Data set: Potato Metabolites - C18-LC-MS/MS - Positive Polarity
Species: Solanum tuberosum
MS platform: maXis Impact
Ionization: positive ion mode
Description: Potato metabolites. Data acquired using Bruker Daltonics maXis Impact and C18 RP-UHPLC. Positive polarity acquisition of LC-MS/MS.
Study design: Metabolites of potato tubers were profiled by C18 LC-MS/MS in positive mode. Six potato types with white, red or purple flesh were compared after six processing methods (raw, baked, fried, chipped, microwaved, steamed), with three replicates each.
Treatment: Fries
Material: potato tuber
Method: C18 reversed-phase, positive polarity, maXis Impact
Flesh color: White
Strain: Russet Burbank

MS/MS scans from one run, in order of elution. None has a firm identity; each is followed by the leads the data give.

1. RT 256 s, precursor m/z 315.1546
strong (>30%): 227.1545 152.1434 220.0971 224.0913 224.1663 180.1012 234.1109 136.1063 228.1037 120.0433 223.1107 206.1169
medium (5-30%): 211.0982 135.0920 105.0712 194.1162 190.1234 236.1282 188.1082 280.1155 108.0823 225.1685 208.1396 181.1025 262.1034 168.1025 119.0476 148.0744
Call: Neutral losses: C3H9NO2 to 224.0913, C6H12O6 to 135.0920. By mass alone: 152.1434 C10H18N+.

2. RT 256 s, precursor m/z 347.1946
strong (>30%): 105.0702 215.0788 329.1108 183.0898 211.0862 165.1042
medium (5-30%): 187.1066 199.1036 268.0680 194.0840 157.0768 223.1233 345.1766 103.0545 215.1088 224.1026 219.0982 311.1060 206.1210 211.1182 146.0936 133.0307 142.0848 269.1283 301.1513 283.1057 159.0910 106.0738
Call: Neutral losses: C2H6O to 301.1513. By mass alone: 105.0702 C8H9+, 103.0545 C8H7+.

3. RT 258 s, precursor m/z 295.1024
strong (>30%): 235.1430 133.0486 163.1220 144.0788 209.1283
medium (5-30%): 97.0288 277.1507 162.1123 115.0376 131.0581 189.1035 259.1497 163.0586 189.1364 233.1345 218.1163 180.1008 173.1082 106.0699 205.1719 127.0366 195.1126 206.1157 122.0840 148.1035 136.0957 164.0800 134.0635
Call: Neutral losses: C6H10O5 to 133.0486, C6H12O6 to 115.0376. By mass alone: 136.0957 C5H14NO3+.

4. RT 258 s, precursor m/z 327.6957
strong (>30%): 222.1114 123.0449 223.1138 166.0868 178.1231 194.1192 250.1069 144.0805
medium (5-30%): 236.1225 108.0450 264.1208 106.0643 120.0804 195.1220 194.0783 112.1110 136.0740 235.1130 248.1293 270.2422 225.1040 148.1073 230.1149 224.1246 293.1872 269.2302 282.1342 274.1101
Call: By mass alone: 123.0449 C7H7O2+, 120.0804 C8H10N+, 112.1110 C7H14N+.

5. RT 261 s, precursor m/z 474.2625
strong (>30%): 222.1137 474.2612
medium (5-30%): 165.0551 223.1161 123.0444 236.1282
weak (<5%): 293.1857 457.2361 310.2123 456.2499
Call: Likely Di-dihydrocaffeoyl spermidine, O=C(CCc1ccc(O)c(O)c1)NCCCCNCCCNC(=O)CCc1ccc(O)c(O)c1 (C25H35N3O6, [M+H]+). Likely class: Phenols.
Peaks: 123.0444 C7H7O2+ (piece *Cc1ccc(O)c(O)c1); 165.0551 C9H9O3+ (piece *C(=O)CCc1ccc(O)c(O)c1); 222.1137 C12H16NO3+ (piece *CCCNC(=O)CCc1ccc(O)c(O)c1); 236.1282 C13H18NO3+ (piece *CCCCNC(=O)CCc1ccc(O)c(O)c1); 293.1857 C16H25N2O3+; 474.2612 C25H36N3O6+ precursor
Ranked candidates for C25H35N3O6 [M+H]+: Di-dihydrocaffeoyl spermidine, O=C(CCc1ccc(O)c(O)c1)NCCCCNCCCNC(=O)CCc1ccc(O)c(O)c1 (0.81); NCCCCN(CCCNC(=O)CCc1ccc(O)c(O)c1)C(=O)CCc1ccc(O)c(O)c1 (0.06); NCCCNCCCCN(C(=O)CCc1ccc(O)c(O)c1)C(=O)CCc1ccc(O)c(O)c1 (0.03); NCCCN(CCCCNC(=O)CCc1ccc(O)c(O)c1)C(=O)CCc1ccc(O)c(O)c1 (0.03); something else (0.07)

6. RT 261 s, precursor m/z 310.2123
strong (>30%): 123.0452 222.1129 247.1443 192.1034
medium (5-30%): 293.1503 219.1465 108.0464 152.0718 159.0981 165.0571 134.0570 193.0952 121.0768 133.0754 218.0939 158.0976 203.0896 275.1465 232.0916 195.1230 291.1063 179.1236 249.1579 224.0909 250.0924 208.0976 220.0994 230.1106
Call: By mass alone: 152.0718 C8H10NO2+, 123.0452 C7H7O2+.

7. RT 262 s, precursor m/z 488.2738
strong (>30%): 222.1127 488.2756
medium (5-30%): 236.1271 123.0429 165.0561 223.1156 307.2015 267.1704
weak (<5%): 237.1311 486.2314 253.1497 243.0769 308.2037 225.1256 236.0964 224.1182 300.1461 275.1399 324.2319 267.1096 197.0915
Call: Ion C26H38N3O6+, likely [M+H]+ of C26H37N3O6; structure open. Likely class: Phenols.
Peaks: 165.0561 C12H7N+•; 222.1127 C12H16NO3+; 236.1271 C13H18NO3+; 267.1704 C14H23N2O3+; 307.2015 C17H27N2O3+; 488.2756 C26H38N3O6+ precursor
Ranked candidates for C26H37N3O6 [M+H]+: COc1cc(CCC(=O)NCCCCNCCCNC(=O)CCc2ccc(O)c(O)c2)ccc1O (in silico) (0.07); COc1ccc(CCC(=O)NCCCCNCCCNC(=O)CCc2ccc(O)c(O)c2)cc1O (in silico) (0.06); something else (0.87)

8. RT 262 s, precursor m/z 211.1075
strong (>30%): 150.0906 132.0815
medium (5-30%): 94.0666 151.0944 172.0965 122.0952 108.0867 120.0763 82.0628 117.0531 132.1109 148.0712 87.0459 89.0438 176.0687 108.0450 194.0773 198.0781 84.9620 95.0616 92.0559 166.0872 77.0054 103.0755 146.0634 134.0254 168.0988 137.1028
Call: Ion C10H15N2O3+, likely [M+H]+ of C10H14N2O3; structure open.

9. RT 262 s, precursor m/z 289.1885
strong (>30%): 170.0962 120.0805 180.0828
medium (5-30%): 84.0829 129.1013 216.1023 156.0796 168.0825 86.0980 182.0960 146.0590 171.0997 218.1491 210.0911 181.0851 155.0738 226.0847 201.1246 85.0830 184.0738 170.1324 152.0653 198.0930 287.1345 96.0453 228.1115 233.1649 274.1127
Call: By mass alone: 120.0805 C8H10N+, 96.0453 C5H6NO+.

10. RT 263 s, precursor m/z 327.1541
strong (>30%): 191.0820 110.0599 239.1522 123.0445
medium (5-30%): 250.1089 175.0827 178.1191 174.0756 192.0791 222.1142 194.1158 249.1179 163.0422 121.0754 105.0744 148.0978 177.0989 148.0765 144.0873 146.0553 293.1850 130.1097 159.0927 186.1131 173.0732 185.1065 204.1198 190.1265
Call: Tentative formulas, best first: C15H23N2O6+ 0.22.

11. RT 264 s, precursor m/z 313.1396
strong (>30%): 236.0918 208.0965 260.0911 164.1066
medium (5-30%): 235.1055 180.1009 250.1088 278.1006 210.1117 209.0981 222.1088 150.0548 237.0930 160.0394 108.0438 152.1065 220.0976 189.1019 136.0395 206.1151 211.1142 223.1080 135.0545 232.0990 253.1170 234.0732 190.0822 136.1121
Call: Ion C14H21N2O6+, likely [M+H]+ of C14H20N2O6; structure open.
Peaks: 108.0438 C6H6NO+; 135.0545 C7H7N2O+; 136.0395 C7H6NO2+; 136.1121 C9H14N+; 150.0548 C8H8NO2+; 152.1065 C9H14NO+; 160.0394 C9H6NO2+; 164.1066 C10H14NO+; 180.1009 C10H14NO2+; 189.1019 C11H13N2O+; 208.0965 C11H14NO3+; 210.1117 C11H16NO3+; 220.0976 C12H14NO3+; 223.1080 C11H15N2O3+; 236.0918 C12H14NO4+; 250.1088 C13H16NO4+; 253.1170 C12H17N2O4+; 260.0911 C14H14NO4+; 278.1006 C14H16NO5+

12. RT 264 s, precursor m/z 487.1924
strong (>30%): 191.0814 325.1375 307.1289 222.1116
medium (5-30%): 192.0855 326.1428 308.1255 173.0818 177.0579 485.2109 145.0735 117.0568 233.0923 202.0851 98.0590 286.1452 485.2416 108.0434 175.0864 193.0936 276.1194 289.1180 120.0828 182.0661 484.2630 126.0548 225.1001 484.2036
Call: Ion C21H31N2O11+, likely [M+H]+ of C21H30N2O11; structure open. This scan alone may not settle the call.
Peaks: 98.0590 C5H8NO+; 108.0434 C6H6NO+; 126.0548 C6H8NO2+; 173.0818 C8H13O4+; 175.0864 C10H11N2O+; 182.0661 C5H12NO6+; 191.0814 C10H11N2O2+; 202.0851 C12H12NO2+; 222.1116 C12H16NO3+; 233.0923 C12H13N2O3+; 286.1452 C17H20NO3+; 289.1180 C15H17N2O4+; 307.1289 C15H19N2O5+

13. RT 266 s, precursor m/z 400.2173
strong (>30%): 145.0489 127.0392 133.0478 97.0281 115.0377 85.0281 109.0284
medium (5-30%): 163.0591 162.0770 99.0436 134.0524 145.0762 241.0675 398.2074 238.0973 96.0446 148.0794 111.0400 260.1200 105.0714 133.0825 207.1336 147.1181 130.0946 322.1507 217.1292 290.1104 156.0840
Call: Ion formula probably C16H34NO10+.
Peaks: 85.0281 C4H5O2+; 97.0281 C5H5O2+; 99.0436 C5H7O2+; 109.0284 C6H5O2+; 127.0392 C6H7O3+; 145.0489 C6H9O4+; 147.1181 C11H15+; 162.0770 C6H12NO4+; 163.0591 C6H11O5+; 290.1104 C8H20NO10+; 322.1507 C13H24NO8+

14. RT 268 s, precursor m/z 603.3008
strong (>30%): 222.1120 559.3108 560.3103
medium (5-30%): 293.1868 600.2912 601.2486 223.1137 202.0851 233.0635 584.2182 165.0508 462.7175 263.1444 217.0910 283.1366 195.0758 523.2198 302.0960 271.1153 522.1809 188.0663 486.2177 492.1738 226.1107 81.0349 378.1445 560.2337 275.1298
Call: Neutral losses: CO2 to 559.3108.

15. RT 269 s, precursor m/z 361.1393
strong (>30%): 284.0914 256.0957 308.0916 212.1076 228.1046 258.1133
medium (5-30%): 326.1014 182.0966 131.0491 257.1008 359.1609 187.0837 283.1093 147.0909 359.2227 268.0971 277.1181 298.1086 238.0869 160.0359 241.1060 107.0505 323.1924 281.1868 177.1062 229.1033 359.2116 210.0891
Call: Ion C18H21N2O6+, likely [M+H]+ of C18H20N2O6; structure open.
Peaks: 131.0491 C9H7O+; 147.0909 C9H11N2+; 182.0966 C13H12N+; 210.0891 C11H14O4+•; 212.1076 C14H14NO+; 238.0869 C15H12NO2+; 241.1060 C12H17O5+; 256.0957 C15H14NO3+; 258.1133 C15H16NO3+; 268.0971 C16H14NO3+; 277.1181 C14H17N2O4+; 283.1093 C16H15N2O3+; 284.0914 C16H14NO4+; 298.1086 C17H16NO4+; 308.0916 C18H14NO4+; 326.1014 C18H16NO5+

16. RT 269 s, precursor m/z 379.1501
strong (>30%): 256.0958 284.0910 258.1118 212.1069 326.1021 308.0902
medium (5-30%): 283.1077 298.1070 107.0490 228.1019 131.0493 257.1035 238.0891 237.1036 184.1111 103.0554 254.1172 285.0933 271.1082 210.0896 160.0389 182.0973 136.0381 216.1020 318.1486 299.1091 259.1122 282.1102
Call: Ion formula probably C18H23N2O7+. This ion alone may not settle the call.
Peaks: 103.0554 C8H7+; 107.0490 C7H7O+; 131.0493 C9H7O+; 136.0381 C7H6NO2+; 160.0389 C9H6NO2+; 182.0973 C13H12N+; 184.1111 C13H14N+; 210.0896 C11H14O4+•; 212.1069 C14H14NO+; 216.1020 C13H14NO2+; 228.1019 C14H14NO2+; 237.1036 C15H13N2O+; 254.1172 C16H16NO2+; 256.0958 C15H14NO3+; 257.1035 C12H17O6+; 258.1118 C15H16NO3+; 271.1082 C15H15N2O3+; 283.1077 C16H15N2O3+; 284.0910 C16H14NO4+; 298.1070 C17H16NO4+; 308.0902 C18H14NO4+; 326.1021 C18H16NO5+

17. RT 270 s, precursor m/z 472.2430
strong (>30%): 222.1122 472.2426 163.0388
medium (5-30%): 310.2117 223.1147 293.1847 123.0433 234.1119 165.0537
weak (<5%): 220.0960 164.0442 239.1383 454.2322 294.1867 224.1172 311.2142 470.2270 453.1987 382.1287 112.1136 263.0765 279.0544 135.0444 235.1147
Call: Tentatively O=C(C=Cc1ccc(O)c(O)c1)NCCCCNCCCNC(=O)CCc1ccc(O)c(O)c1 (C25H33N3O6, [M+H]+). Likely class: Phenols.
Peaks: 123.0433 C7H7O2+; 163.0388 C9H7O3+; 165.0537 C9H9O3+; 220.0960 C12H14NO3+; 222.1122 C12H16NO3+; 234.1119 C13H16NO3+; 293.1847 C16H25N2O3+; 310.2117 C16H28N3O3+; 472.2426 C25H34N3O6+ precursor
Ranked candidates for C25H33N3O6 [M+H]+: O=C(C=Cc1ccc(O)c(O)c1)NCCCCNCCCNC(=O)CCc1ccc(O)c(O)c1 (0.60); something else (0.40)

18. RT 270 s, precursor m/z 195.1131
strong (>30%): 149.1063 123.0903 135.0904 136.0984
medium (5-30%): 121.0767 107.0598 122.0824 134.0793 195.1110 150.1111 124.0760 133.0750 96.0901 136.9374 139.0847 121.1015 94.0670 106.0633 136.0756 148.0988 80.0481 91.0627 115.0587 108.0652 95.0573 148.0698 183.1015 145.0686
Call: Ion C10H15N2O2+, likely [M+H]+ of C10H14N2O2; structure open. This scan alone may not settle the call.
Peaks: 107.0598 C6H7N2+; 121.0767 C7H9N2+; 121.1015 C9H13+; 124.0760 C7H10NO+; 133.0750 C8H9N2+; 136.0756 C8H10NO+; 136.0984 C8H12N2+•; 149.1063 C9H13N2+; 195.1110 C10H15N2O2+ precursor

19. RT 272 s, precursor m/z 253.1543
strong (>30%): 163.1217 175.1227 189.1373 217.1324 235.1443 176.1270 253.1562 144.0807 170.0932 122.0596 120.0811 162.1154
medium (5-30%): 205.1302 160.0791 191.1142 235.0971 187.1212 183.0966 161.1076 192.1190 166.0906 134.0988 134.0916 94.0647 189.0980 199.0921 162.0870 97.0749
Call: Ion formula probably C13H21N2O3+.
Peaks: 94.0647 C6H8N+; 97.0749 C5H9N2+; 120.0811 C8H10N+; 122.0596 C7H8NO+; 144.0807 C10H10N+; 161.1076 C10H13N2+; 162.1154 C10H14N2+•; 175.1227 C11H15N2+; 176.1270 C8H18NO3+; 189.1373 C12H17N2+; 217.1324 C13H17N2O+; 235.1443 C13H19N2O2+; 253.1562 C13H21N2O3+ precursor
